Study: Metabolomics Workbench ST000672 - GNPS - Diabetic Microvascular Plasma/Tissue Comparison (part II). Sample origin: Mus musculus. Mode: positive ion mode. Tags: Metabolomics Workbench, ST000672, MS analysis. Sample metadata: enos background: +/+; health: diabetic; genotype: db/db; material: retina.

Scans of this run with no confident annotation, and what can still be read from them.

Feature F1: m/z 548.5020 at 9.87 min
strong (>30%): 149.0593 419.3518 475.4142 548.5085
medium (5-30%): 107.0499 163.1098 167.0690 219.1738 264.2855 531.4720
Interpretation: Likely Irganox 1076, CCCCCCCCCCCCCCCCCCOC(=O)CCc1cc(C(C)(C)C)c(O)c(C(C)(C)C)c1 or a close isomer (C35H62O3, [M+NH4]+). Likely class: Fatty Acyls. (p = 0.87).
Candidates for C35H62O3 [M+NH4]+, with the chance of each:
  Irganox 1076, CCCCCCCCCCCCCCCCCCOC(=O)CCc1cc(C(C)(C)C)c(O)c(C(C)(C)C)c1 38%
  octadecyl 3-(2,3-ditert-butyl-4-hydroxyphenyl)propanoate, CCCCCCCCCCCCCCCCCCOC(=O)CCc1ccc(O)c(C(C)(C)C)c1C(C)(C)C 3%
  something else 59%
Fragment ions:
  107.0499: C7H7O+
  149.0593: C9H9O2+
  219.1738: C15H23O+
  419.3518: C27H47O3+
  475.4142: C31H55O3+
  548.5085: C35H66NO3+ (precursor)

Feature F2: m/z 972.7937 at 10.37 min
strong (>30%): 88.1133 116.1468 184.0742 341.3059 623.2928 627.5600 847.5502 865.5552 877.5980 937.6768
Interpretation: Low-mass fragments fit 88.1133 C5H14N+.

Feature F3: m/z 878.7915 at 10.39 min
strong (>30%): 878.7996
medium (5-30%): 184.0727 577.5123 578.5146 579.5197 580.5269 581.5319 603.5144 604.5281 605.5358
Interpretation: No annotation.

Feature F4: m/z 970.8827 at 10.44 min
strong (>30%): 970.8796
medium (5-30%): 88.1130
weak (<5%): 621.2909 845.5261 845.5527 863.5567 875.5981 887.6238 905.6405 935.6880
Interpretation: Ion formula probably C62H116NO6+.

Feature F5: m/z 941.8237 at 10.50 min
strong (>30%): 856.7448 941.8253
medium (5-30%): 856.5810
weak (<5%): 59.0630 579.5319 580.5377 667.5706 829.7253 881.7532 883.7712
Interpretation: Ion formula probably C59H109N2O6+. Another ion of the same compound would help confirm this. (p = 0.70).
Fragment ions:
  579.5319: C37H71O4+
  667.5706: C44H75O4+
  829.7253: C53H97O6+
  856.7448: C54H98NO6+
  883.7712: C57H103O6+
  941.8253: C59H109N2O6+ (precursor)

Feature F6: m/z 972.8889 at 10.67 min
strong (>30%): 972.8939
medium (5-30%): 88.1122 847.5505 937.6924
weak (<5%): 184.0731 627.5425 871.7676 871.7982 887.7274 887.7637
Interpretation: Low-mass fragments fit 88.1122 C5H14N+.

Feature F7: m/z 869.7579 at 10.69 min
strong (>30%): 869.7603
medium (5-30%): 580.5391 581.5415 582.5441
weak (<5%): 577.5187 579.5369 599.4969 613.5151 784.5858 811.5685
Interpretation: Composition C54H102NaO6+; not identified further. Another ion of the same compound would help confirm this.

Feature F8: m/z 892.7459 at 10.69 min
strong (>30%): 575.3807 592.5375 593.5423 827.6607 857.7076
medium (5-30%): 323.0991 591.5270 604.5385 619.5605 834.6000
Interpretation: Mass differences fit H2O + NH3 to 857.7076.

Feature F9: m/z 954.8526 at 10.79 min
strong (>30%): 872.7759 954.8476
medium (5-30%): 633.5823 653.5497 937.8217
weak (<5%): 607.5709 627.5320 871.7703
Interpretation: Ion formula probably C61H112NO6+. Likely class: Glycerolipids. (p = 0.70).
Fragment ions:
  627.5320: C41H71O4+
  633.5823: C41H77O4+
  653.5497: C43H73O4+
  871.7703: C56H103O6+
  872.7759: C55H102NO6+
  937.8217: C61H109O6+
  954.8476: C61H112NO6+ (precursor)

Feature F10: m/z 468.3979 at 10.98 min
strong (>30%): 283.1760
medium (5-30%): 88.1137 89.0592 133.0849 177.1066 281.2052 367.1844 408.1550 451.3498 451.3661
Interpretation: Low-mass fragments fit 89.0592 C4H9O2+.

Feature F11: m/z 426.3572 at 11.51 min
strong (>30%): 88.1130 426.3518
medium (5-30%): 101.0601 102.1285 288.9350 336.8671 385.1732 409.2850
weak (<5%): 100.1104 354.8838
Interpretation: Low-mass fragments fit 102.1285 C6H16N+, 88.1130 C5H14N+. Tentative formulas, best first: C25H48NO4+ 0.24.

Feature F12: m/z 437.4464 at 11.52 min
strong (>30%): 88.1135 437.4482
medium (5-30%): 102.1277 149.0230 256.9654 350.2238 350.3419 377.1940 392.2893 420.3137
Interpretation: Low-mass fragments fit 102.1277 C6H16N+, 88.1135 C5H14N+. Tentative formulas, best first: C28H57N2O+ 0.10.

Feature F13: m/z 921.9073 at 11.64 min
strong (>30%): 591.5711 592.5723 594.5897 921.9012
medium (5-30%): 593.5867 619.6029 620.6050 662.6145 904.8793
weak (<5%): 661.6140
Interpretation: Ion formula probably C59H118NO5+. The selected precursor is its M+1 isotope peak.

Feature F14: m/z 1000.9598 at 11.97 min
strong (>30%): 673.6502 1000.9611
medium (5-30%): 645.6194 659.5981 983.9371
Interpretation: Ion formula probably C65H126NO5+. Another ion of the same compound would help confirm this. (p = 0.51).
Fragment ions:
  645.6194: C43H81O3+
  659.5981: C43H79O4+
  673.6502: C45H85O3+
  983.9371: C65H123O5+
  1000.9611: C65H126NO5+ (precursor)

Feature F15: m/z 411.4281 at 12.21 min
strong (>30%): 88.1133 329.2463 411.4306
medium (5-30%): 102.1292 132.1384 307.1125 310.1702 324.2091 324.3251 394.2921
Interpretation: Low-mass fragments fit 132.1384 C7H18NO+, 88.1133 C5H14N+.

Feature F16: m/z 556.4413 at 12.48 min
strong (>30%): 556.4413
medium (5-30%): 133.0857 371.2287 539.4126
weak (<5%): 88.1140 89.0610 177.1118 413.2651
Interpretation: Tentatively Octaethylene glycol monododecyl ether, CCCCCCCCCCCCOCCOCCOCCOCCOCCOCCOCCOCCO or a related isomer (C28H58O9, [M+NH4]+). Likely class: Organooxygen compounds. (p = 0.51).
Candidates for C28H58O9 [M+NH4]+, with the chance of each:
  Octaethylene glycol monododecyl ether, CCCCCCCCCCCCOCCOCCOCCOCCOCCOCCOCCOCCO 41%
  something else 59%
Fragment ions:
  89.0610: C4H9O2+
  133.0857: C6H13O3+
  177.1118: C8H17O4+
  371.2287: C16H35O9+
  539.4126: C28H59O9+
  556.4413: C28H62NO9+ (precursor)

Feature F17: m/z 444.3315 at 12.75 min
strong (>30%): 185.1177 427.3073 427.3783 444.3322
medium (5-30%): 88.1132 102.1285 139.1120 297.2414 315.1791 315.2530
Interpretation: Mass differences fit NH3 to 427.3073. Low-mass fragments fit 102.1285 C6H16N+, 88.1132 C5H14N+.

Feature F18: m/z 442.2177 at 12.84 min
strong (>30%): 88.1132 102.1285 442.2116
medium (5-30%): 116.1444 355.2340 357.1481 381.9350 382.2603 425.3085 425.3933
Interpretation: Low-mass fragments fit 116.1444 C7H18N+, 102.1285 C6H16N+, 88.1132 C5H14N+.

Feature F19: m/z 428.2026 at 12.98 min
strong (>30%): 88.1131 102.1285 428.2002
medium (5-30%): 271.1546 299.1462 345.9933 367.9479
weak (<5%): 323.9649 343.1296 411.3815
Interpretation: Low-mass fragments fit 102.1285 C6H16N+, 88.1131 C5H14N+. Tentative formulas, best first: C19H30N3O8+ 0.13.

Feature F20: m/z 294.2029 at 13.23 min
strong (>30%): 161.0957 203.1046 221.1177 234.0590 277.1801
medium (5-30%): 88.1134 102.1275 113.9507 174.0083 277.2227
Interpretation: Low-mass fragments fit 102.1275 C6H16N+, 88.1134 C5H14N+.

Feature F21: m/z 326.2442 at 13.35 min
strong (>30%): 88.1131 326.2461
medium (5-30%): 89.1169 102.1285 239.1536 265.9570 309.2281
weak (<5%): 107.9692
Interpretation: Low-mass fragments fit 102.1285 C6H16N+, 88.1131 C5H14N+. Tentative formulas, best first: C17H32N3O3+ 0.14; C15H37NO4P+ 0.09.

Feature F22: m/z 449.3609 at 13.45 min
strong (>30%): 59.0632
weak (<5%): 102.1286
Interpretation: Composition C26H50NaO4+; not identified further. Another ion of the same compound would help confirm this.

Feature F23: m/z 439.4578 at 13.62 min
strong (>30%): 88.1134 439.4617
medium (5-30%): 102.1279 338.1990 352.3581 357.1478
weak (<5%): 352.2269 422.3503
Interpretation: Low-mass fragments fit 102.1279 C6H16N+, 88.1134 C5H14N+.

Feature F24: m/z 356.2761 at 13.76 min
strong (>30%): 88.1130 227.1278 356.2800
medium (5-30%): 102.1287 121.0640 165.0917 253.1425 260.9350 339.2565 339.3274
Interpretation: Ion formula probably C20H38NO4+. (p = 0.78).
Fragment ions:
  88.1130: C5H14N+
  102.1287: C6H16N+
  121.0640: C8H9O+
  165.0917: C10H13O2+
  227.1278: C12H19O4+
  356.2800: C20H38NO4+ (precursor)

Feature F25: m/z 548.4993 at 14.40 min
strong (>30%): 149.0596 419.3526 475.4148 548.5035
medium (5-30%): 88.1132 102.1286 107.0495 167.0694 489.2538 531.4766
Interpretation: Likely Irganox 1076, CCCCCCCCCCCCCCCCCCOC(=O)CCc1cc(C(C)(C)C)c(O)c(C(C)(C)C)c1 or a close isomer (C35H62O3, [M+NH4]+). Likely class: Fatty Acyls. (p = 0.86).
Candidates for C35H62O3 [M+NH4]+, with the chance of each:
  Irganox 1076, CCCCCCCCCCCCCCCCCCOC(=O)CCc1cc(C(C)(C)C)c(O)c(C(C)(C)C)c1 38%
  octadecyl 3-(2,3-ditert-butyl-4-hydroxyphenyl)propanoate, CCCCCCCCCCCCCCCCCCOC(=O)CCc1ccc(O)c(C(C)(C)C)c1C(C)(C)C 3%
  something else 59%
Fragment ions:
  107.0495: C7H7O+
  149.0596: C9H9O2+
  167.0694: C9H11O3+
  419.3526: C27H47O3+
  475.4148: C31H55O3+
  531.4766: C35H63O3+
  548.5035: C35H66NO3+ (precursor)

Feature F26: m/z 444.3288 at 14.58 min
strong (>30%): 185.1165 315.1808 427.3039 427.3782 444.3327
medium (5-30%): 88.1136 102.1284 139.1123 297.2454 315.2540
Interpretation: Mass differences fit NH3 to 427.3039. Low-mass fragments fit 102.1284 C6H16N+.

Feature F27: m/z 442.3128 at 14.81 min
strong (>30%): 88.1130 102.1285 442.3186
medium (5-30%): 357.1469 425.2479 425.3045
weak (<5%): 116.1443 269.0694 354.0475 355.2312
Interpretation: Low-mass fragments fit 116.1443 C7H18N+, 102.1285 C6H16N+, 88.1130 C5H14N+.

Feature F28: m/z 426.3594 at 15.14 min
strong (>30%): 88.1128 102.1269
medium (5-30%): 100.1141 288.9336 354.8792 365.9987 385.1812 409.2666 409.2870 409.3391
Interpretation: Low-mass fragments fit 102.1269 C6H16N+, 88.1128 C5H14N+. Tentative formulas, best first: C25H48NO4+ 0.09.

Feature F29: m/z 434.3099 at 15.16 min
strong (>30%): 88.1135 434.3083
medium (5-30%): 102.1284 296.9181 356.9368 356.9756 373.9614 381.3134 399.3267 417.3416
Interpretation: Low-mass fragments fit 102.1284 C6H16N+, 88.1135 C5H14N+.

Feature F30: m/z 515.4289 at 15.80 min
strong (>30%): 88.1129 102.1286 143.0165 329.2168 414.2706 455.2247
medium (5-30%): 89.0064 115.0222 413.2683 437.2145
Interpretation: Low-mass fragments fit 102.1286 C6H16N+, 88.1129 C5H14N+.
